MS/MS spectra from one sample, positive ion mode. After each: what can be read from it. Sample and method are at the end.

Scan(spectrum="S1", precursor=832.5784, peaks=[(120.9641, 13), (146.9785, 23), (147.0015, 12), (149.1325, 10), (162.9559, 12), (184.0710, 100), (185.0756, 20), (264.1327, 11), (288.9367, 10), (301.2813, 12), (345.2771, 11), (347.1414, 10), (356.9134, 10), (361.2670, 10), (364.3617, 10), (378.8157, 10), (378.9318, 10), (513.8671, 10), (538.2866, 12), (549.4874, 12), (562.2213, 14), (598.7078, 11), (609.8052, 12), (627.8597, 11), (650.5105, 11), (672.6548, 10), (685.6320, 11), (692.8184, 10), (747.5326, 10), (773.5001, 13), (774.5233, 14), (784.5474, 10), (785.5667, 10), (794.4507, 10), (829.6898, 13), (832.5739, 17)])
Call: Best ion formula, uncertain: C48H83NO8P+. A better scan would help confirm this. Retention time: 13.2 min.

Scan(spectrum="S2", precursor=532.3753, peaks=[(86.0981, 13), (104.1076, 43, "C5H14NO+"), (105.1112, 10), (146.9809, 31, "C2H5NaO4P+"), (149.1328, 9, "C11H17+"), (151.1081, 10), (154.9913, 9), (155.0111, 11), (187.1499, 10), (194.9986, 10), (301.2232, 8), (303.1861, 7), (341.3221, 10, "C25H41+"), (341.7370, 9), (342.3057, 10), (345.0820, 9), (345.2371, 7), (386.9070, 10), (388.6646, 8), (393.4095, 8), (395.3439, 9), (427.2624, 11), (428.9840, 9), (429.2682, 10), (453.5402, 8), (468.1562, 11), (471.2743, 13), (472.3162, 8, "C23H48NNaO5P+"), (473.2992, 100, "C23H47NaO6P+"), (473.3752, 11, "C25H55NaO4P+"), (474.3020, 25), (475.2542, 9), (477.1587, 9), (487.2775, 12), (530.3472, 8), (532.3804, 20)])
Call: A weak lead: LPC O-18:0, C26H56NO6P, [M+Na]+. (p = 0.63). Retention time: 7.5 min.

Scan(spectrum="S3", precursor=790.5737, peaks=[(68.9590, 8), (86.0976, 9), (109.0993, 9), (124.9998, 7, "C2H6O4P+"), (125.0876, 11), (165.0032, 10), (165.9897, 8, "C3H5NO5P+"), (175.0914, 7), (183.2116, 8, "C13H27+"), (184.0719, 100, "C9H12O4+•"), (194.9980, 7), (215.0102, 10, "C8H8O5P+"), (216.9161, 8), (226.9515, 8), (310.2928, 8), (312.0426, 8), (327.1456, 8), (330.9934, 8), (340.9774, 8), (343.9978, 8), (344.0310, 8), (352.9149, 7), (354.7734, 8), (388.8105, 8), (415.8820, 7), (441.8940, 7), (450.7513, 8), (586.5300, 7, "C35H73NO3P+"), (586.9966, 8), (607.5154, 15), (651.5273, 9), (731.5061, 34), (732.5042, 10, "C43H73O7P+•"), (734.5048, 12), (788.5154, 11), (790.5708, 21, "C46H81NO7P+ precursor")])
Call: Likely the lipid PC O-38:6;O (C46H82NO8P, [M+H-H2O]+). (p = 0.75). Retention time: 12.2 min.

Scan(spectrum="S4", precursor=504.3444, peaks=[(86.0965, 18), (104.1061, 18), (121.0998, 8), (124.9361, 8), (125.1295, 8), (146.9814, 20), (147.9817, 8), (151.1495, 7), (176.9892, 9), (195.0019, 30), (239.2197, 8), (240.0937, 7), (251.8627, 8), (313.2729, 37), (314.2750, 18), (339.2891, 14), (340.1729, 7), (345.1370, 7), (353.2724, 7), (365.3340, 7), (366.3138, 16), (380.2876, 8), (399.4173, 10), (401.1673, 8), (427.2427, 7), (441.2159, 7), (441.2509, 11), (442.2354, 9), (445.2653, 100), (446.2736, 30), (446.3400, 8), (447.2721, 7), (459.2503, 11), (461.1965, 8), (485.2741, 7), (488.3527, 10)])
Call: Low-mass fragments fit 104.1061 C5H14NO+, 86.0965 C5H12N+. Commonly read as 104.1061 (choline), 86.0965 (leucine or isoleucine immonium), though other structures fit. Retention time: 6.7 min.

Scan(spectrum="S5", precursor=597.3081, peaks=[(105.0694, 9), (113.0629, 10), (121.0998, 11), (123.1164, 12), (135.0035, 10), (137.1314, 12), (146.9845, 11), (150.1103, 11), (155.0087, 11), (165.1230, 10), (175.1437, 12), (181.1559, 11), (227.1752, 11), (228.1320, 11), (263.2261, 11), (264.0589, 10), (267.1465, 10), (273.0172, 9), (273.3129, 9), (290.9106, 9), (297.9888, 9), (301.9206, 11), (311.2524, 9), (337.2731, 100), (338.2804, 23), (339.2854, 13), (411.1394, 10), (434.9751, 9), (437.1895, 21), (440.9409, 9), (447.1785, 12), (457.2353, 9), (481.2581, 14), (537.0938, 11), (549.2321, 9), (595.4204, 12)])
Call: Low-mass fragments fit 165.1230 C6H17N2O3+, 123.1164 C9H15+, 105.0694 C8H9+. Retention time: 6.1 min.

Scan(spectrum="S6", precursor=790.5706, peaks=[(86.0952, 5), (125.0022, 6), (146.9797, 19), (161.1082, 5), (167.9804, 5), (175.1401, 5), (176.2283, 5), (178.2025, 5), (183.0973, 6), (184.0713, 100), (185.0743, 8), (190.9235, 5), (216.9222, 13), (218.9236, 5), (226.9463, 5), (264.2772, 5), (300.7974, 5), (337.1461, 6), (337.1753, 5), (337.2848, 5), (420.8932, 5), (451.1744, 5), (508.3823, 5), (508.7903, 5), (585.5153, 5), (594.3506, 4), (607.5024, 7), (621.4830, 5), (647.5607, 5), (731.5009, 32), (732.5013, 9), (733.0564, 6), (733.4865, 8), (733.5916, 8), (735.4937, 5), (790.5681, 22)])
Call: Best ion formula, uncertain: C46H81NO7P+. Retention time: 11.2 min.

Scan(spectrum="S7", precursor=875.5897, peaks=[(85.0364, 3), (95.0835, 3), (104.1036, 4), (142.0254, 3), (146.9857, 4), (155.0117, 10), (184.0728, 3), (190.9547, 3), (250.9581, 3), (266.2823, 6, "C18H36N+"), (267.3084, 3), (284.2963, 8, "C18H38NO+"), (285.2976, 5), (296.8091, 3), (307.3642, 3), (395.2554, 6), (420.2894, 15), (421.2881, 7), (437.2870, 3), (438.2986, 100), (438.3610, 3), (438.5101, 5), (439.3005, 25), (440.3088, 13), (440.3660, 4), (445.3134, 3), (477.4445, 3), (484.2495, 3), (486.2551, 3), (504.3510, 5, "C26H50NO8+"), (523.3543, 3), (532.3277, 4), (543.2241, 5), (544.3386, 8), (662.5316, 3), (868.5918, 3)])
Call: Best ion formula, uncertain: C42H89N2O12P2+. Another ion of the same compound would help confirm this. (p = 0.51). Retention time: 6.7 min.

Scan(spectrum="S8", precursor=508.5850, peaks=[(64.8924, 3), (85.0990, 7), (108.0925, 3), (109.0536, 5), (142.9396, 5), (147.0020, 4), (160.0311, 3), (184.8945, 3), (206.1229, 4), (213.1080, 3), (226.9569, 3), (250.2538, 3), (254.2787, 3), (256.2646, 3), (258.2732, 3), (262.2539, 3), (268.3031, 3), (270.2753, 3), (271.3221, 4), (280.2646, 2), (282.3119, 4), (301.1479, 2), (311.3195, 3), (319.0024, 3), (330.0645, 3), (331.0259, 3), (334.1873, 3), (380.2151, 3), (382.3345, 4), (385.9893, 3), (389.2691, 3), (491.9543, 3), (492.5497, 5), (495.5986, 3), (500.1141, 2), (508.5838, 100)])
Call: Best ion formula, uncertain: C35H74N+. A better scan would help confirm this. Retention time: 10.4 min.

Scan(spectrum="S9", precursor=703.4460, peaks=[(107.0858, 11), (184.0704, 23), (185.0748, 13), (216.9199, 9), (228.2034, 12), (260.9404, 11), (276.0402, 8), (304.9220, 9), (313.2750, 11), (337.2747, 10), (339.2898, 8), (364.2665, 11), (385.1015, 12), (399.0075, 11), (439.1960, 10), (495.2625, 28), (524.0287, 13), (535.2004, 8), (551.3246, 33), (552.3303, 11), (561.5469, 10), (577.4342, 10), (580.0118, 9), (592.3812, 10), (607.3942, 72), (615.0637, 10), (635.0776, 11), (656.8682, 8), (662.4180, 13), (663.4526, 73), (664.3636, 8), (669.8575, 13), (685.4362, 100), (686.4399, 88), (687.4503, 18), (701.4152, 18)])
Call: Mass differences fit H2O to 685.4362. Low-mass fragments fit 107.0858 C8H11+. Retention time: 12.5 min.

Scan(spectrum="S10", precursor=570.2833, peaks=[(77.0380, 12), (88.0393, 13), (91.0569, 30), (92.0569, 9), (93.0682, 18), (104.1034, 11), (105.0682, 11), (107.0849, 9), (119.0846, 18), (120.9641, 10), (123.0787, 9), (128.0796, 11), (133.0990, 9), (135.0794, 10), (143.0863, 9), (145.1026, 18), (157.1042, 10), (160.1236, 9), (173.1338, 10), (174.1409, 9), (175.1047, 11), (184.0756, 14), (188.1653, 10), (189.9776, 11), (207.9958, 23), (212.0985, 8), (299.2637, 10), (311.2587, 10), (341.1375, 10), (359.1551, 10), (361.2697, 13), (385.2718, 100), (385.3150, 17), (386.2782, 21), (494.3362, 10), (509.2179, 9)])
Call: Low-mass fragments fit 143.0863 C11H11+, 107.0849 C8H11+, 88.0393 C3H6NO2+, 77.0380 C6H5+. Retention time: 6.2 min.

Scan(spectrum="S11", precursor=816.5874, peaks=[(52.9240, 11), (84.0931, 12), (86.0955, 12, "C5H12N+"), (87.1036, 15), (146.9814, 35, "C2H5NaO4P+"), (147.0015, 13), (153.1626, 11, "C11H21+"), (164.9924, 9, "C2H7NaO5P+"), (175.1539, 13), (176.0601, 10), (184.0688, 36), (191.1852, 15), (195.0056, 11), (206.1080, 11), (300.8467, 14), (383.2472, 11), (390.9522, 13), (473.9239, 11), (501.3846, 13), (554.9390, 10), (561.5145, 14), (611.5447, 13), (612.5384, 10), (625.8888, 12), (626.5056, 13), (633.5342, 31), (644.1074, 10), (754.9864, 12), (757.3151, 18), (757.5173, 70, "C43H75NaO7P+"), (758.5179, 24), (759.5148, 17, "C42H75NNaO7P+•"), (762.5156, 10), (767.0400, 10), (814.5569, 11), (816.5876, 100, "C46H84NNaO7P+ precursor")])
Call: A weak lead: PC O-38:5, C46H84NO7P, [M+Na]+. Another ion of the same compound would help confirm this. (p = 0.64). Retention time: 11.7 min.

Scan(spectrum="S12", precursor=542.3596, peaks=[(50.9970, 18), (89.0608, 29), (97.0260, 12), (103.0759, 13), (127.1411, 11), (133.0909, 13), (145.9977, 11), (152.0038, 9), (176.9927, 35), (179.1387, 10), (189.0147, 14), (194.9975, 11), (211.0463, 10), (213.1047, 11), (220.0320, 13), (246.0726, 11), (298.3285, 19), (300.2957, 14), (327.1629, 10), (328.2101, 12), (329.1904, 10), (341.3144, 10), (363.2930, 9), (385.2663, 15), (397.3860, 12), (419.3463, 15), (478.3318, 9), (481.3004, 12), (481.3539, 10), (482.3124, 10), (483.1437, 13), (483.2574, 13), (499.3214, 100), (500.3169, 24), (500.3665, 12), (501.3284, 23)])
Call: Low-mass fragments fit 103.0759 C5H11O2+, 89.0608 C4H9O2+. Commonly read as 89.0608 (polyethylene glycol unit), though other structures fit. Retention time: 8.3 min.

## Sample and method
Sample origin: Homo sapiens
Instrument: maXis
Preparation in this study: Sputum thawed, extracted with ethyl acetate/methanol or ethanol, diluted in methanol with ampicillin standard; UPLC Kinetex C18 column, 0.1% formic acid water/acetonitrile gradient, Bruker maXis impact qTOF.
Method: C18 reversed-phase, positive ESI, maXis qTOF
Material: sputum
Data set: Cross Sectional CF Sputum Samples
MassIVE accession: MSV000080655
